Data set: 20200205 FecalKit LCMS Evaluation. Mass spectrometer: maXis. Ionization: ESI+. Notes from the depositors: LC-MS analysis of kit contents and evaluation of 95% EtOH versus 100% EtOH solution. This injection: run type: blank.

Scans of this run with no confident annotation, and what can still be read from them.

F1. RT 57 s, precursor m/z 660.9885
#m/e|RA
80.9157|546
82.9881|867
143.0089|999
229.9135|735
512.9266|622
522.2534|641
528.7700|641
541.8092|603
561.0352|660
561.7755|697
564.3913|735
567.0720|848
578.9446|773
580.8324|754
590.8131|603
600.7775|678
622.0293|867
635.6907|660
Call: Reads as inorganic or metal-containing ion. Confidence 0.65.

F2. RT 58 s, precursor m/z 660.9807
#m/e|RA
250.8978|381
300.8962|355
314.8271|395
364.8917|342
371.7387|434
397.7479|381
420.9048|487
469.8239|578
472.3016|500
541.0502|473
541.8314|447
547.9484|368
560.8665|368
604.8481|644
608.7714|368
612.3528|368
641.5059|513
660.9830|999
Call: Reads as inorganic or metal-containing ion. Confidence 0.65.

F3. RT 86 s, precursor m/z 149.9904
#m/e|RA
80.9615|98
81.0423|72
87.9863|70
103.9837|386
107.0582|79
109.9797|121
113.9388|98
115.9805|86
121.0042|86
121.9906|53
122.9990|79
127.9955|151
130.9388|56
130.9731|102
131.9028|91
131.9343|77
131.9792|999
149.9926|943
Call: Reads as inorganic or metal-containing ion. Confidence 0.65.

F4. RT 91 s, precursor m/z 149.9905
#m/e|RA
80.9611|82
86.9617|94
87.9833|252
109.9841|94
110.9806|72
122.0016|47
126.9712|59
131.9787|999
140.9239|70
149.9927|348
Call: Reads as inorganic or metal-containing ion. Confidence 0.80.

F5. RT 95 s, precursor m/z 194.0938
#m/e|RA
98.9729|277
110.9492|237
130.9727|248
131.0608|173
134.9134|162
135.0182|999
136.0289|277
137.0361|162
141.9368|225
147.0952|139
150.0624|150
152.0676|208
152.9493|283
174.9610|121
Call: Losses from the precursor: C3H9N to 135.0182. Small ions: 131.0608 C8H7N2+.

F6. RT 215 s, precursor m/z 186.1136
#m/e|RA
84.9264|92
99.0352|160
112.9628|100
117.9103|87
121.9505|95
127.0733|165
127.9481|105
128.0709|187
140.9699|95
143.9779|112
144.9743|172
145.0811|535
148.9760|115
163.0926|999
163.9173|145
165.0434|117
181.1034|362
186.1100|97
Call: Best ion formula, uncertain: C9H16NO3+. Some main peaks are unassigned, so the spectrum may be mixed.

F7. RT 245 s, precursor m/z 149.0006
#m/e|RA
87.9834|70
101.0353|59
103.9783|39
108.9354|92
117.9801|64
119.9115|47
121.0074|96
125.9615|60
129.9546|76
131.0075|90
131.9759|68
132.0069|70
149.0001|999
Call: Reads as inorganic or metal-containing ion. Confidence 0.65.

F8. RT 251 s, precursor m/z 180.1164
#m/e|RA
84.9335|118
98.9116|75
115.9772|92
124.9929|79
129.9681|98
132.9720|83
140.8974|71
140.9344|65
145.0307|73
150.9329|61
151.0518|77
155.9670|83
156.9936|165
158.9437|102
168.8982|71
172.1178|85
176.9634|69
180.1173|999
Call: Not annotated.

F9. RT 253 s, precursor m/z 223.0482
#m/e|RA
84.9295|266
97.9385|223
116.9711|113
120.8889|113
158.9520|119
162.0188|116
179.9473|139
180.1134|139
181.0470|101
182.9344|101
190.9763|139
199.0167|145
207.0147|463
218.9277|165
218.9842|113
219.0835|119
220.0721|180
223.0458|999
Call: Reads as inorganic or metal-containing ion. Confidence 0.65.

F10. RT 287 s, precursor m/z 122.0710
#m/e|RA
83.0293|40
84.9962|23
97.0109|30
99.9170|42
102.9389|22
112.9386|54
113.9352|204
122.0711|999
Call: Reads as inorganic or metal-containing ion. Confidence 0.80.

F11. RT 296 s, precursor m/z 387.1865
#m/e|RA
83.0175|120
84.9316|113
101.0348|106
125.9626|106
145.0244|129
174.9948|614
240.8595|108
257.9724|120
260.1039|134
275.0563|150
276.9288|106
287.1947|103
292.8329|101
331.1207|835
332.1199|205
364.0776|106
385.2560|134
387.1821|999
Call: Losses from the precursor: C4H8 to 331.1207.

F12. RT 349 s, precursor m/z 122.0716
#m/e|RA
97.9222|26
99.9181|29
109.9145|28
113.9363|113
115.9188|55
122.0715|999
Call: Reads as inorganic or metal-containing ion. A better scan would help confirm this. Confidence 0.77.

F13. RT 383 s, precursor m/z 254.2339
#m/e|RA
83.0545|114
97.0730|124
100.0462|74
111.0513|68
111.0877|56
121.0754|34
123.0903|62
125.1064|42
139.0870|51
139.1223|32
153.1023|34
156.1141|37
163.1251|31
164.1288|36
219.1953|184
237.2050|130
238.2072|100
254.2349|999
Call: Losses from the precursor: NH3 to 237.2050, H2O + NH3 to 219.1953. Small ions: 139.1223 C8H15N2+.

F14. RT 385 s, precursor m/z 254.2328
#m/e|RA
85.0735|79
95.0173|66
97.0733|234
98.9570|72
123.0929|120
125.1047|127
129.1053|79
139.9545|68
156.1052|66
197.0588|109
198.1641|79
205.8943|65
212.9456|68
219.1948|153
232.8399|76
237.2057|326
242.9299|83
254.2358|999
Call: Losses from the precursor: NH3 to 237.2057, H2O + NH3 to 219.1948.

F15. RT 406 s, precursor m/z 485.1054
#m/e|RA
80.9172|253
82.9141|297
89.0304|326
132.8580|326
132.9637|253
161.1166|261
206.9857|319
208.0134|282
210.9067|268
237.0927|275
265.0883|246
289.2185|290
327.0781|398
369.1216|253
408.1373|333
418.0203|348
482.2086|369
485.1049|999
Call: Best ion formula, uncertain: C22H22NaO11+. A better scan would help confirm this. Some main peaks are unassigned, so the spectrum may be mixed.

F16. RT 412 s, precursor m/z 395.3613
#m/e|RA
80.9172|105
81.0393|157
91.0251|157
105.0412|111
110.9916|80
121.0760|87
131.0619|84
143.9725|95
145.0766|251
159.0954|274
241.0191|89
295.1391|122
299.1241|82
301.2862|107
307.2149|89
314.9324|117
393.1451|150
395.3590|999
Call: Small ions: 121.0760 C7H9N2+.

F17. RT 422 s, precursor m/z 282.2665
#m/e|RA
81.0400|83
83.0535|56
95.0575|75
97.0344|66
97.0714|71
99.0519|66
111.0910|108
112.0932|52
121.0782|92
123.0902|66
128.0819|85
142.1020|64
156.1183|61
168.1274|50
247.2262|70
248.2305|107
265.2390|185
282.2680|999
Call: Losses from the precursor: NH3 to 265.2390. Small ions: 111.0910 C6H11N2+.

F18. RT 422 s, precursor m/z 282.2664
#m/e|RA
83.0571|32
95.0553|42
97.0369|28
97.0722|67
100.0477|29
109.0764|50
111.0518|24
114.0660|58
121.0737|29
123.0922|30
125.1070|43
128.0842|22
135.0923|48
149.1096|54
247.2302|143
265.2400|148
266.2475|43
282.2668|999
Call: Small ions: 125.1070 C7H13N2+, 123.0922 C7H11N2+, 109.0764 C6H9N2+.

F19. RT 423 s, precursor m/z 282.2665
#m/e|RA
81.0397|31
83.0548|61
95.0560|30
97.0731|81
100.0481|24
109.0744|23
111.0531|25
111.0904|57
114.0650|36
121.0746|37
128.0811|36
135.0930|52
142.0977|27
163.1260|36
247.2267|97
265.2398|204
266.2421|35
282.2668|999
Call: Unknown.

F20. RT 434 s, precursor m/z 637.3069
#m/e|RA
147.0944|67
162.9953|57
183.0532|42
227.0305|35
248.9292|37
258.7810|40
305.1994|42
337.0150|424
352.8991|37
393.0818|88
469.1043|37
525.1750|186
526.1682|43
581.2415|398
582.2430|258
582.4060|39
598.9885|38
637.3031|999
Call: Losses from the precursor: C4H8 to 581.2415.

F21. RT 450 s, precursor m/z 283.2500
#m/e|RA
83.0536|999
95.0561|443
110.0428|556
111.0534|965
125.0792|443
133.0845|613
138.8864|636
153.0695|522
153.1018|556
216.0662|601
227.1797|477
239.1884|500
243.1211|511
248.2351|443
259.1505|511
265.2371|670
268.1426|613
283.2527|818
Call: Losses from the precursor: H2O to 265.2371.

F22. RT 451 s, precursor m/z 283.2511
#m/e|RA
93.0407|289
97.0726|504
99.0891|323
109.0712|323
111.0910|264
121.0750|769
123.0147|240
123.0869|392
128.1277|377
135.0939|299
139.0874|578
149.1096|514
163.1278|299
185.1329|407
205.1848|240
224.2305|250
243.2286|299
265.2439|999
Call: Small ions: 139.0874 C7H11N2O+.

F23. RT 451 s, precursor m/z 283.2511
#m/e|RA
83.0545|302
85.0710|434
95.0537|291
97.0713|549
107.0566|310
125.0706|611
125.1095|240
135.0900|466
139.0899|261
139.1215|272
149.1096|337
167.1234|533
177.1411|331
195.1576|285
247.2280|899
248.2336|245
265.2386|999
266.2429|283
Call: Losses from the precursor: H2O to 265.2386, 2 H2O to 247.2280.

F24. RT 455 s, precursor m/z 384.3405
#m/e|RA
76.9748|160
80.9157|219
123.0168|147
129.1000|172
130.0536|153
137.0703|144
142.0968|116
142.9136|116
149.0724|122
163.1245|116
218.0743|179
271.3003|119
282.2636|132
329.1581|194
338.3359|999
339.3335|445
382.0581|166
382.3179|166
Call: Small ions: 142.0968 C6H12N3O+.

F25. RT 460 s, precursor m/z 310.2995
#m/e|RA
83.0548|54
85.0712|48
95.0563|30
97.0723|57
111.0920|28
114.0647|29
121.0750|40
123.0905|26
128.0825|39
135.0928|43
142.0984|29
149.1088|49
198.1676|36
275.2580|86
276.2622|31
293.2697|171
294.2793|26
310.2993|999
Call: No annotation.
